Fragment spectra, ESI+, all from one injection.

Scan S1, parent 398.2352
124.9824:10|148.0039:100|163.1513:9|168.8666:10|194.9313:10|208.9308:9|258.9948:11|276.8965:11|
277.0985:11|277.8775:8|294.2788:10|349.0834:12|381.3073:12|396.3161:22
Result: Tentatively the lipid FA 17:1 amide of taurine (C19H37NO4S, [M+Na]+). (p = 0.58). RT 391 s.
Peak assignments: 124.9824: C3H2NaO4+

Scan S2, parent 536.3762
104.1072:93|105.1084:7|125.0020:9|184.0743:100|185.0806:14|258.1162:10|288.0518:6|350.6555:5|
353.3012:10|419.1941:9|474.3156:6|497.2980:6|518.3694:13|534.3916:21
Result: Probably LPC 19:1, C27H54NO7P, as [M+H]+. (p = 0.75). RT 400 s.
Peak assignments: 353.3012: C22H41O3+ (C5H14NO4P lost); 185.0806: C9H13O4+; 104.1072: C5H14NO+

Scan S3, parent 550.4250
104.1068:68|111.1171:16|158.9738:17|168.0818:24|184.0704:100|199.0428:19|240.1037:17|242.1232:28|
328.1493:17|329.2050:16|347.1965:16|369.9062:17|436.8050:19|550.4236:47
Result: Tentative composition C29H61NO6P+. This scan alone may not settle the call. Some main peaks are unassigned, so the spectrum may be mixed. RT 461 s.

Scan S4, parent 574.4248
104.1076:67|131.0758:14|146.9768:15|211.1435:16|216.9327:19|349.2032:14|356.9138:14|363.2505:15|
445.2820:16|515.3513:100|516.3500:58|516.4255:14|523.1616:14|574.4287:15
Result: Tentatively the lipid LPC O-21:0 (C29H62NO6P, [M+Na]+). Another ion of the same compound would help confirm this. (p = 0.54). RT 481 s.
Peak assignments: 515.3513: C26H53NaO6P+ (C3H9N lost); 104.1076: C5H14NO+

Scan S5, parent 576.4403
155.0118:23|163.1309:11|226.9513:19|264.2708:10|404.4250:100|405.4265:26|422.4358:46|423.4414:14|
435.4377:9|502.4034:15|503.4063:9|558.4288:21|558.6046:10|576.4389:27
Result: Tentatively the lipid LPE O-26:2 (C31H62NO6P, [M+H]+). (p = 0.65). RT 542 s.
Peak assignments: 576.4389: C31H63NO6P+ (precursor); 558.4288: C31H61NO5P+ (H2O lost); 422.4358: C28H56NO+ (C3H7O5P lost); 404.4250: C28H54N+ (C3H9O6P lost); 264.2708: C18H34N+; 163.1309: C8H19O3+

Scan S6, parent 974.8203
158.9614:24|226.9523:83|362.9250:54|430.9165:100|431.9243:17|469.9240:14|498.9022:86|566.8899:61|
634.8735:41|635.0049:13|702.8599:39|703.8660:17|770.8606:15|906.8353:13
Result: Tentative composition C63H108NO6+. Some main peaks are unassigned, so the spectrum may be mixed. RT 690 s.

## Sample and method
Study organism: Scleractinia
Instrument: maXis
Preparation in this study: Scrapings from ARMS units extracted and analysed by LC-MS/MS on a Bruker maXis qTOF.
Sample metadata: setting: coral reef with pH gradient, Papua New Guinea; material: ARMS unit scrapings; method: maXis qTOF LC-MS
Study: Papua New Guinea pH gradient ARMS
Tags: marine, coral, ARMS
